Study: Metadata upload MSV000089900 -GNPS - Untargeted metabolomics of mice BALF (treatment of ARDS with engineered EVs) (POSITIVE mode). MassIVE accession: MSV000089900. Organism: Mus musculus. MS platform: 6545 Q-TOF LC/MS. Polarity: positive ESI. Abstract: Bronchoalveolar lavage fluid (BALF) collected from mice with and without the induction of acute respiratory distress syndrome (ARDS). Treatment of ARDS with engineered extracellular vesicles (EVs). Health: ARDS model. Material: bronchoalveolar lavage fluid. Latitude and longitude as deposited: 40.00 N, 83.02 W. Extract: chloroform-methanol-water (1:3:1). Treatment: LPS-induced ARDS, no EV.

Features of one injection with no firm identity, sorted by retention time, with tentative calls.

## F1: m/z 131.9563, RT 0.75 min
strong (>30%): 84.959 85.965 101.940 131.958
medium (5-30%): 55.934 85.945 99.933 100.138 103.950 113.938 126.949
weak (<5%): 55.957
Reads as inorganic or metal-containing ion.

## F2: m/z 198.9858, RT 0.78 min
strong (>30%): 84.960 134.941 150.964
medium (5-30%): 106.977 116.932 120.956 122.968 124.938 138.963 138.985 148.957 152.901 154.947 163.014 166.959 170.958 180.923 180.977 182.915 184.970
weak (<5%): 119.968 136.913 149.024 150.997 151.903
Reads as inorganic or metal-containing ion.

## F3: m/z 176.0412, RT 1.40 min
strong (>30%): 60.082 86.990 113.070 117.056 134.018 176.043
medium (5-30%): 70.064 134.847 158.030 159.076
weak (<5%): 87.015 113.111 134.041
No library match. Formula: undetermined. Precursor loses H2O to 158.030.

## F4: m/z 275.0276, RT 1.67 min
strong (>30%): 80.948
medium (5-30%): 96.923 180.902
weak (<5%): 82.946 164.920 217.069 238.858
Reads as inorganic or metal-containing ion.

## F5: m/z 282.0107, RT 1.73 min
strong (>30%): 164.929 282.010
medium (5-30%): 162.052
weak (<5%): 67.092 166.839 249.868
Reads as inorganic or metal-containing ion.

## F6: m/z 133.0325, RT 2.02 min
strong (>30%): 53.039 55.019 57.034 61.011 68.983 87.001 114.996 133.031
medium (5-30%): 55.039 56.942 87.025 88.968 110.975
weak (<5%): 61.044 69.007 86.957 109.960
Tentative composition C5H9O2S+. A better scan would help confirm this.

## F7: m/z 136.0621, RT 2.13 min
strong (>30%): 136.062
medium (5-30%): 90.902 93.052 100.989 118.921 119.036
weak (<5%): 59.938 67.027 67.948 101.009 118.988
Tentative composition C5H6N5+.

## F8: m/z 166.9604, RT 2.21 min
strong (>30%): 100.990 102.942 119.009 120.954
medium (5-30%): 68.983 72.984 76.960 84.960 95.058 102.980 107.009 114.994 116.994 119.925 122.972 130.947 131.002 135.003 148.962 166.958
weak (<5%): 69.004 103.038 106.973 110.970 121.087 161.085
Reads as inorganic or metal-containing ion. A better scan would help confirm this.

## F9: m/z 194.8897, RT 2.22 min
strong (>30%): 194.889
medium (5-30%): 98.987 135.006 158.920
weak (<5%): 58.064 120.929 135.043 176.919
Reads as inorganic or metal-containing ion.

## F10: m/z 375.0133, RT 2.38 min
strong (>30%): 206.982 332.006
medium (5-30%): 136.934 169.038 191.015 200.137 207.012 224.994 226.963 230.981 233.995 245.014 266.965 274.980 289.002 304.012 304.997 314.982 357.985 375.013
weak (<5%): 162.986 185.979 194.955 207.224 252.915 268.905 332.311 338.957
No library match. Formula: undetermined. Precursor loses NH3 to 357.985, HNCO to 332.006.

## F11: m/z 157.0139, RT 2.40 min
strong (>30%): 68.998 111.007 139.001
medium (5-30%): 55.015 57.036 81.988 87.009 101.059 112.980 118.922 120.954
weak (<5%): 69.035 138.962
C6H5O5+; most likely C6H4O5 as [M+H]+. No structure assigned. A better scan would help confirm this.
Chance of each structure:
  2-hydroxy-6-oxopyran-4-carboxylic acid, O=C(O)c1cc(O)oc(=O)c1 as [M+H]+: 9%
  Citric acid, O=C(O)CC(O)(CC(=O)O)C(=O)O as [M+H-2H2O]+: 7%
  4-hydroxy-6-oxopyran-3-carboxylic acid, O=C(O)c1coc(=O)cc1O as [M+H]+: 7%
  something else: 77%

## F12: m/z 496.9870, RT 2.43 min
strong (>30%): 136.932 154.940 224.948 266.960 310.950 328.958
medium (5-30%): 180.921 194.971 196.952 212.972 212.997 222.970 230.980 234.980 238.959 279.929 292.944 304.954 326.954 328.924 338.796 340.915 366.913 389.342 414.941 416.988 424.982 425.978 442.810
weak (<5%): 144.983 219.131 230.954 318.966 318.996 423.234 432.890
Reads as inorganic or metal-containing ion.

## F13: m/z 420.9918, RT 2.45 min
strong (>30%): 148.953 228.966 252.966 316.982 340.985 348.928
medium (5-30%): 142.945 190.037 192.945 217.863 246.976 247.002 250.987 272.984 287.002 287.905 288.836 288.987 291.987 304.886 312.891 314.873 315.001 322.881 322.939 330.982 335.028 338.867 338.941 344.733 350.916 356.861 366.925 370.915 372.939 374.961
Reads as inorganic or metal-containing ion.

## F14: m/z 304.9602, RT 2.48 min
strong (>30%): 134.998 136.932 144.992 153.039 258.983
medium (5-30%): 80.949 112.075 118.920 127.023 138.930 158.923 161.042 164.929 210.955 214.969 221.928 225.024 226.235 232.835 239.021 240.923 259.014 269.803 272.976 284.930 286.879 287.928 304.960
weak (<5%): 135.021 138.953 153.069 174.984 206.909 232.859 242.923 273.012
Reads as inorganic or metal-containing ion.

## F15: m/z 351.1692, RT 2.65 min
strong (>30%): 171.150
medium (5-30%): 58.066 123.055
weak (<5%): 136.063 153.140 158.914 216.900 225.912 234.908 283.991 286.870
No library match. Formula: undetermined.

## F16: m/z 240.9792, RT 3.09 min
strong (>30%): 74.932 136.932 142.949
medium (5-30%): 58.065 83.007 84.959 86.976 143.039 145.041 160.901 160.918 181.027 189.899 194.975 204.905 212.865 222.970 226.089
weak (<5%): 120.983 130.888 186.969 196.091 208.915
Reads as inorganic or metal-containing ion.
